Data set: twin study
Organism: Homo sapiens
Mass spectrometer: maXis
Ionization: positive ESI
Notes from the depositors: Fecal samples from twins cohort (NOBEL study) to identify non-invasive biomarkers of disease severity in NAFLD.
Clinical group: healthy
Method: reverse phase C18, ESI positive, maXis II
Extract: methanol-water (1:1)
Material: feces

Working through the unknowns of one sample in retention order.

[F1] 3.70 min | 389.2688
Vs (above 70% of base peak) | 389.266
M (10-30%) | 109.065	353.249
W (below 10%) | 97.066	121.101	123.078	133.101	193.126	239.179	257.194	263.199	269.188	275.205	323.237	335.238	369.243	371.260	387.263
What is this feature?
Ion C24H37O4+, likely [M+H]+ of C24H36O4; structure open.

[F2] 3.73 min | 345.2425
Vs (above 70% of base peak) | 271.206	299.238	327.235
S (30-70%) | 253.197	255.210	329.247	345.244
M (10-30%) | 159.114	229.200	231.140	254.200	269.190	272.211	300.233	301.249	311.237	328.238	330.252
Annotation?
The ion is C22H33O3+.

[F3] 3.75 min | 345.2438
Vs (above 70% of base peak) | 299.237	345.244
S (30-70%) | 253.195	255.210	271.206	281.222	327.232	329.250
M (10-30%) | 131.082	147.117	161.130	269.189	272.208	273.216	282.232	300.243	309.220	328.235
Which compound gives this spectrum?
Neutral losses: H2O to 327.232, CH2O2 to 299.237. Small ions: 147.117 C11H15+. No formula scored well. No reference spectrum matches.

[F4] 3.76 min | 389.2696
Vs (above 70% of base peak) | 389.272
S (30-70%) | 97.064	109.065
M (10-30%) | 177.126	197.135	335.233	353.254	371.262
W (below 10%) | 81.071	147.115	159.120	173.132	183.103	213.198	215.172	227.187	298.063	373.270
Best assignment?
Small ions: 173.132 C13H17+, 109.065 C7H9O+. No formula scored well. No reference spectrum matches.

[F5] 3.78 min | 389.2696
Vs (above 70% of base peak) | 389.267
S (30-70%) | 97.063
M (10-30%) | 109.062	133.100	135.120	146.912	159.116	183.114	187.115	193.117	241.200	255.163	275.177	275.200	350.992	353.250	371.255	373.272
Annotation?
Best ion formula, uncertain: C24H37O4+. Much of the strong signal is not assigned to this ion.

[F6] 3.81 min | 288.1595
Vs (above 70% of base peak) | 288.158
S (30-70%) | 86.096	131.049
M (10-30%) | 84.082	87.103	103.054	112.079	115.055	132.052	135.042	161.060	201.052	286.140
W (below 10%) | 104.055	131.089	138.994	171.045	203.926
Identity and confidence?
The ion is C17H22NO3+. This scan alone may not settle the call.

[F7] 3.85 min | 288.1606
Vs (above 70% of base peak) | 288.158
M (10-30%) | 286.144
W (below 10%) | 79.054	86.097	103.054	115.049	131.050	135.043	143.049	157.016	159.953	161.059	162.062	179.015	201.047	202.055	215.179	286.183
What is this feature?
Best ion formula, uncertain: C17H22NO3+.

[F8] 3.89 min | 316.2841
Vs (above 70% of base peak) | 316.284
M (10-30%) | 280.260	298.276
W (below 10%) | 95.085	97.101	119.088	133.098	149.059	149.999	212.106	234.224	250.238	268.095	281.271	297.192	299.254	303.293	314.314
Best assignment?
The ion is C18H38NO3+.

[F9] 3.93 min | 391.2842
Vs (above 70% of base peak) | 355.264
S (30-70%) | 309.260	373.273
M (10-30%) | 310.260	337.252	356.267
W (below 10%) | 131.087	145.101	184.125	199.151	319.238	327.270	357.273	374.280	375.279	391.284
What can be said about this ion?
The ion is C24H39O4+. This scan alone may not settle the call.

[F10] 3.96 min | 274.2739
Vs (above 70% of base peak) | 256.264 [C16H34NO+ (H2O lost)]
S (30-70%) | 274.274 [precursor]
M (10-30%) | 212.240	257.272
W (below 10%) | 95.081	109.070	124.082	213.267	226.261	238.252 [C16H32N+ (2 H2O lost)]	238.276	239.234
Identity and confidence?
Ion C16H36NO2+, likely [M+H]+ of C16H35NO2; structure open.

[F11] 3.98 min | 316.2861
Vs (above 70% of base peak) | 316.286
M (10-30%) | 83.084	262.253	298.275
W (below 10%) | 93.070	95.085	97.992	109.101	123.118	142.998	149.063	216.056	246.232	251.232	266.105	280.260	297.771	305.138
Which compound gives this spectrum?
Best ion formula, uncertain: C18H38NO3+. This scan alone may not settle the call.

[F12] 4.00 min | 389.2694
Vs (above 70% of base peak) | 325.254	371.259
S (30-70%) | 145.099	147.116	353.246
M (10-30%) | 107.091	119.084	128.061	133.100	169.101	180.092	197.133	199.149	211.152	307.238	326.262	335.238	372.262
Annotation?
The ion is C24H37O4+. This scan alone may not settle the call.

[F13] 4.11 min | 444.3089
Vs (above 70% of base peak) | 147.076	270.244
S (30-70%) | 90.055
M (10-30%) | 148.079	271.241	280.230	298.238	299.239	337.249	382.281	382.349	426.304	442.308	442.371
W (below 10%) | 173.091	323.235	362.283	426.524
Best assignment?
Small ions: 173.091 C7H13N2O3+, 147.076 C5H11N2O3+, 90.055 C3H8NO2+. No formula scored well. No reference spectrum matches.

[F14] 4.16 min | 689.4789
Vs (above 70% of base peak) | 345.243 [C22H33O3+]
M (10-30%) | 109.064 [C7H9O+]	346.246
W (below 10%) | 97.065 [C6H9O+]	271.204 [C19H27O+]
What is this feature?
Best ion formula, uncertain: C44H65O6+.

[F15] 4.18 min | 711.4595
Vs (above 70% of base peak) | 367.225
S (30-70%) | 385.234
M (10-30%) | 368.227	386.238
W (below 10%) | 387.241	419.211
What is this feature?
[2M+Na]+ of C22H32O3; best candidate, uncertain: 3-oxo-23,24-bisnor-4-cholenoate, CC(C(=O)O)C1CCC2C3CCC4=CC(=O)CCC4(C)C3CCC12C. Another ion of the same compound would help confirm this.

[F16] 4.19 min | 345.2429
Vs (above 70% of base peak) | 345.244 [precursor]
M (10-30%) | 97.065 [C6H9O+]	109.064 [C7H9O+]	271.207
W (below 10%) | 98.067	107.084 [C8H11+]	121.103	123.081	147.114	161.133	173.131 [C13H17+]	177.128 [C12H17O+]	253.196	282.230	299.242	309.222 [C22H29O+ (2 H2O lost)]	327.230 [C22H31O2+ (H2O lost)]	328.233
Best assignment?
[M+H]+ of C22H32O3; best candidate, uncertain: 3-oxo-23,24-bisnor-4-cholenoate, CC(C(=O)O)C1CCC2C3CCC4=CC(=O)CCC4(C)C3CCC12C. Class: Steroids and steroid derivatives.
Possible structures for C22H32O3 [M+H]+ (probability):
- 3-oxo-23,24-bisnor-4-cholenoate, CC(C(=O)O)C1CCC2C3CCC4=CC(=O)CCC4(C)C3CCC12C (55%)
- CC(O)(C=O)C1CCC2C3CCC4=CC(=O)CCC4(C)C3CCC21C (6%)
- Testosterone propionate, CCC(=O)OC1CCC2C3CC=C4CC(=O)CCC4(C)C3CCC12C (4%)
- other (35%)

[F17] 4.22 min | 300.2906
Vs (above 70% of base peak) | 282.279 [C18H36NO+ (H2O lost)]
S (30-70%) | 300.290 [precursor]
M (10-30%) | 81.069 [C6H9+]	121.100 [C9H13+]	283.276
W (below 10%) | 79.052	83.079	88.084	93.067	106.087 [C4H12NO2+]	109.104	140.117	151.145	155.124	173.106	198.993	215.023	247.237
Annotation?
Ion C18H38NO2+, likely [M+H]+ of C18H37NO2; structure open.

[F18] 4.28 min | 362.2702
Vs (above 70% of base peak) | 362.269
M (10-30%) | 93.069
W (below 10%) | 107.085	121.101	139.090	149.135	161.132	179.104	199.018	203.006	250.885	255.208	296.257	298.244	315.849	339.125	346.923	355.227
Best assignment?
The ion is C22H36NO3+. This scan alone may not settle the call.

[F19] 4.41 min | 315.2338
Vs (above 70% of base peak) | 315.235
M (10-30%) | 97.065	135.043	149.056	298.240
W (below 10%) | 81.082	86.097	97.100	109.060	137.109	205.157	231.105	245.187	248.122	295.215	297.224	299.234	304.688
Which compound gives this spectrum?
Neutral losses: H2O to 297.224. Small ions: 97.100 C7H13+, 97.065 C6H9O+, 86.097 C5H12N+. Commonly read as 86.097 (leucine or isoleucine immonium), though other structures fit. No formula scored well. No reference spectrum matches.

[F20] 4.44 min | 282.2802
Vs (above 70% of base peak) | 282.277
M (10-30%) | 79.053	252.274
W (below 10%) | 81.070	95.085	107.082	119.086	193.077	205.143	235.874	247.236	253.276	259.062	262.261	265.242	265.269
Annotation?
The ion is C18H36NO+. This scan alone may not settle the call.

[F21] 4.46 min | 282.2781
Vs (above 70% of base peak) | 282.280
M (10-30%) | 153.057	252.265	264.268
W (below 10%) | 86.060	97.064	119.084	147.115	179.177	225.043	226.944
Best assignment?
The ion is C18H36NO+. This scan alone may not settle the call.

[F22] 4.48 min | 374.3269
Vs (above 70% of base peak) | 374.326 [precursor]
S (30-70%) | 255.232 [C16H31O2+]
M (10-30%) | 256.236
Identity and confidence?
Best ion formula, uncertain: C21H44NO4+. This scan alone may not settle the call.

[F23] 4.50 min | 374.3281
Vs (above 70% of base peak) | 255.232 [C16H31O2+]	374.328 [precursor]
M (10-30%) | 256.236
Annotation?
Tentatively bis(2-hydroxyethyl)-methyl-(2-tetradecanoyloxyethyl)azanium, CCCCCCCCCCCCCC(=O)OCC[N+](C)(CCO)CCO or a related isomer (C21H44NO4, [M]+). This scan alone may not settle the call.
Possible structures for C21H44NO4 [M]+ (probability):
- bis(2-hydroxyethyl)-methyl-(2-tetradecanoyloxyethyl)azanium, CCCCCCCCCCCCCC(=O)OCC[N+](C)(CCO)CCO (69%)
- other (31%)

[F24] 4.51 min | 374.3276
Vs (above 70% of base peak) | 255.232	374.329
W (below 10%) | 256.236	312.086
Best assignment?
Ranked ion formulas (unconfirmed): C21H44NO4+ (score 0.37, explains 42%). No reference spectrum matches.

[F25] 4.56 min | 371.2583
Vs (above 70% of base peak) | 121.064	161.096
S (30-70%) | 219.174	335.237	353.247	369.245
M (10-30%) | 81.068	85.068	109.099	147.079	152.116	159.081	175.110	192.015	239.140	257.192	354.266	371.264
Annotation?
The ion is C24H35O3+.
